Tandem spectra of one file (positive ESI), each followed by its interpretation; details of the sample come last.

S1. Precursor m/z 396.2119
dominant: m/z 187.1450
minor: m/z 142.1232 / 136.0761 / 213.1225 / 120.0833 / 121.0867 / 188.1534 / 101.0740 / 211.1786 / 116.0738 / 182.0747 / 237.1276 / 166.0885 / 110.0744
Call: Best ion formula, uncertain: C19H30N3O6+. Elutes at 146 s.
Chance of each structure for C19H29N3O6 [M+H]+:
Thr-Ile-Tyr, CCC(C)C(NC(=O)C(N)C(C)O)C(=O)NC(Cc1ccc(O)cc1)C(=O)O: 0.29
Thr-Leu-Tyr, CC(C)CC(NC(=O)C(N)C(C)O)C(=O)NC(Cc1ccc(O)cc1)C(=O)O: 0.06
none of these: 0.65
Peaks:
121.0867: C5H13O3+
136.0761: C8H10NO+
142.1232: C8H16NO+
187.1450: C9H19N2O2+
237.1276: C17H17O+ (loss of C2H13N3O5)

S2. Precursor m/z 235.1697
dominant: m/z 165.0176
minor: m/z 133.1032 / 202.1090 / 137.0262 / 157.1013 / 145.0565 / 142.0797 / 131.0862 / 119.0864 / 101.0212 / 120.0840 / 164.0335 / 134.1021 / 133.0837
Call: Likely formula C15H22O2 ([M+H]+, ion C15H23O2+). Some main peaks are unassigned, so the spectrum may be mixed. Elutes at 151 s.

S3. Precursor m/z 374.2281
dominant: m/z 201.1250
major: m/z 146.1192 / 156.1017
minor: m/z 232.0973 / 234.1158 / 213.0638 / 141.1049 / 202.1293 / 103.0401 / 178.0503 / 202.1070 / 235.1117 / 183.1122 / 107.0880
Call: Best ion formula, uncertain: C17H32N3O6+. Elutes at 203 s.
Peaks:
103.0401: C4H7O3+
156.1017: C8H14NO2+
178.0503: C9H8NO3+ (loss of C8H24N2O3)
183.1122: C9H15N2O2+ (loss of C8H17NO4)
201.1250: C9H17N2O3+ (loss of C8H15NO3)
202.1070: C9H16NO4+ (loss of C8H16N2O2)
213.0638: C9H11NO5+•

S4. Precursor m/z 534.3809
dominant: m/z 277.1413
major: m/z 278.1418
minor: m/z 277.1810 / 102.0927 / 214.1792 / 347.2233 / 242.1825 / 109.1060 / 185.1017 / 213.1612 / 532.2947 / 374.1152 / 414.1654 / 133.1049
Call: Small ions: 102.0927 C5H12NO+. Formula: undetermined. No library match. Elutes at 281 s.

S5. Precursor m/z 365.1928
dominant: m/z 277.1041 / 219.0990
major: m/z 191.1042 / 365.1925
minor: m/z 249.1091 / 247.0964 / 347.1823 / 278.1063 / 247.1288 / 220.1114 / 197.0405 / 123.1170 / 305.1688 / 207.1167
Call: Neutral losses: H2O to 347.1823. Small ions: 123.1170 C9H15+. Formula: undetermined. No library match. Elutes at 288 s.

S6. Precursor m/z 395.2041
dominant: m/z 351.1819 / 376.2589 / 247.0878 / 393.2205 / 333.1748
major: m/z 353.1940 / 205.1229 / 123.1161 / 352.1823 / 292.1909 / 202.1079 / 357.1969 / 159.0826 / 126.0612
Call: Neutral losses: C2H2O to 353.1940. Formula: undetermined. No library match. Elutes at 315 s.

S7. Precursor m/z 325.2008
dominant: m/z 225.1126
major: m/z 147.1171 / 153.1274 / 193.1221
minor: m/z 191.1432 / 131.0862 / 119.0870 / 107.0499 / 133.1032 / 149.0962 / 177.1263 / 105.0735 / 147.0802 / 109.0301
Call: Likely formula C18H28O5 ([M+H]+, ion C18H29O5+). Elutes at 319 s.
Peaks:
107.0499: C7H7O+
119.0870: C9H11+
131.0862: C10H11+ (loss of C8H18O5)
147.0802: C10H11O+ (loss of C8H18O4)
147.1171: C11H15+ (loss of C7H14O5)
149.0962: C10H13O+ (loss of C8H16O4)
153.1274: C10H17O+ (loss of C8H12O4)
191.1432: C13H19O+ (loss of C5H10O4)
193.1221: C12H17O2+ (loss of C6H12O3)
225.1126: C12H17O4+ (loss of C6H12O)

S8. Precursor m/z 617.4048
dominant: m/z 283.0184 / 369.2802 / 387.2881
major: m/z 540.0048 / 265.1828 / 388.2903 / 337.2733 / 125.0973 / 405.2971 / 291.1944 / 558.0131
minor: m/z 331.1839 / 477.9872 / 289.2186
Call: Best ion formula, uncertain: C36H57O8+. Another ion of the same compound would help confirm this. Elutes at 328 s.

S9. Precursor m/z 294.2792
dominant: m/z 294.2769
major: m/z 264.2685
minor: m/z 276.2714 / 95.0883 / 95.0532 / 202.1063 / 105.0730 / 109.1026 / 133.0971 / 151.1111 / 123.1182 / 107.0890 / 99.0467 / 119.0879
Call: Neutral losses: CH2O to 264.2685. Small ions: 123.1182 C9H15+, 109.1026 C8H13+. Formula: undetermined. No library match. Elutes at 338 s.

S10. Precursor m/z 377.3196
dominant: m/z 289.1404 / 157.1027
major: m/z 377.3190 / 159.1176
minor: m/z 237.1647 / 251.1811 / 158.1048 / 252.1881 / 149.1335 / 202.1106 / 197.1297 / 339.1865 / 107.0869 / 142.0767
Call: Small ions: 159.1176 C12H15+, 157.1027 C12H13+, 149.1335 C11H17+, 107.0869 C8H11+. Formula: undetermined. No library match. Elutes at 379 s.

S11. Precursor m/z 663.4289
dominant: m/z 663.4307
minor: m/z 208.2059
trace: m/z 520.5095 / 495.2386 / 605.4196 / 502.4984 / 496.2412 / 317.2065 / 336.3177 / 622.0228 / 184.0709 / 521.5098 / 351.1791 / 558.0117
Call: Formula: undetermined. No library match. Elutes at 386 s.

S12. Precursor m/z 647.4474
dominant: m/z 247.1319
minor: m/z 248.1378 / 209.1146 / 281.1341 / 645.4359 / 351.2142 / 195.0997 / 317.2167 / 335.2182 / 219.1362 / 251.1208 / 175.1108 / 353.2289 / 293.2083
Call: Best ion formula, uncertain: C36H64NaO8+. The call may need more than this one scan. Elutes at 431 s.
Peaks:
175.1108: C10H16NaO+
195.0997: C9H16NaO3+
209.1146: C10H18NaO3+
219.1362: C12H20NaO2+
247.1319: C13H20NaO3+
293.2083: C16H30NaO3+
335.2182: C18H32NaO4+

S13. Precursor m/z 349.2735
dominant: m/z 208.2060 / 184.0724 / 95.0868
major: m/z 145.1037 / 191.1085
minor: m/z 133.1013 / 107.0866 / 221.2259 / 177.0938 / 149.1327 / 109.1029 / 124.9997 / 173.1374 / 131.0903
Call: Small ions: 149.1327 C11H17+, 133.1013 C10H13+, 107.0866 C8H11+, 95.0868 C7H11+. Formula: undetermined. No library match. Elutes at 476 s.

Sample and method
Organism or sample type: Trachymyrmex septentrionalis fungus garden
Instrument: maXis
Sample metadata: method: C18 reversed phase, ESI positive, maXis Q-TOF; material: fungus garden; extract: dichloromethane:methanol 2:1
Study: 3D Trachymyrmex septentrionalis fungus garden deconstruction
Tags: Trachymyrmex septentrionalis, Fungus garden
Repository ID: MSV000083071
